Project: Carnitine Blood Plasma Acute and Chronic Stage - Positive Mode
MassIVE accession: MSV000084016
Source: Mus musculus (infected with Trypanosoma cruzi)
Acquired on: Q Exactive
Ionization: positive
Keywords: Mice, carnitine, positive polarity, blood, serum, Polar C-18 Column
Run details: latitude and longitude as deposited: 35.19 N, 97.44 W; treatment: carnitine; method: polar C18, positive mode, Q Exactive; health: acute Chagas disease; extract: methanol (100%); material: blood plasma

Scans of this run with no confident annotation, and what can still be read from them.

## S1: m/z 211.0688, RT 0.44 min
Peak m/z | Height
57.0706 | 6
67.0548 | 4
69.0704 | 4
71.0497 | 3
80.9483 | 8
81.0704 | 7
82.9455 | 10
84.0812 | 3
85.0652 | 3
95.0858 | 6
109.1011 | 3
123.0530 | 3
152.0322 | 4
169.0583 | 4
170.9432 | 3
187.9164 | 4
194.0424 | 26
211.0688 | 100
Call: [M+Na]+ of C7H12N2O4, probably Aceglutamide, CC(=O)NC(CCC(N)=O)C(=O)O. Class: Carboxylic acids and derivatives. Another ion of the same compound would help confirm this.
Peak assignments: 211.0688 precursor; 194.0424 C7H9NNaO4+ (NH3 lost); 169.0583 C5H10N2NaO3+ (C2H2O lost); 152.0322 C5H7NNaO3+ (C2H5NO lost); 123.0530 C4H8N2NaO+ (C3H4O3 lost); 95.0858 C7H11+; 85.0652 C5H9O+; 84.0812 C5H10N+; 81.0704 C6H9+; 71.0497 C4H7O+; 69.0704 C5H9+; 67.0548 C5H7+; 57.0706 C4H9+

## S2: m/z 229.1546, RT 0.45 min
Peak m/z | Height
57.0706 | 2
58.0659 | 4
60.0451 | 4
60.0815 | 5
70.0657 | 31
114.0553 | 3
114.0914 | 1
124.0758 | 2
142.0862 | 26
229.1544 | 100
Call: [M]+ of C11H21N2O3; best candidate, uncertain: Tmap, CC(C(=O)N1CCCC1C(=O)[O-])[N+](C)(C)C. Class: Carboxylic acids and derivatives.
Peak assignments: 229.1544 precursor; 142.0862 C7H12NO2+ (C4H9NO lost); 124.0758 C7H10NO+; 114.0914 C6H12NO+; 114.0553 C5H8NO2+; 70.0657 C4H8N+; 60.0815 C3H10N+; 60.0451 C2H6NO+; 58.0659 C3H8N+; 57.0706 C4H9+
Possible structures for C11H20N2O3 [M]+ (probability): Tmap, CC(C(=O)N1CCCC1C(=O)[O-])[N+](C)(C)C: 0.69; none of these: 0.31

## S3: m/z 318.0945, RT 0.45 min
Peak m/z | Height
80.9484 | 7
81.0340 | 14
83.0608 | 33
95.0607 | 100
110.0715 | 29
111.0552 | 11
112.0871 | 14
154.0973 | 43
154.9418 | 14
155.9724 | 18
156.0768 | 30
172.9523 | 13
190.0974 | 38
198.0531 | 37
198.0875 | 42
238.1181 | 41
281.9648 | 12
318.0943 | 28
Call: Best ion formula, uncertain: C11H21KNO7+. Another ion of the same compound would help confirm this.
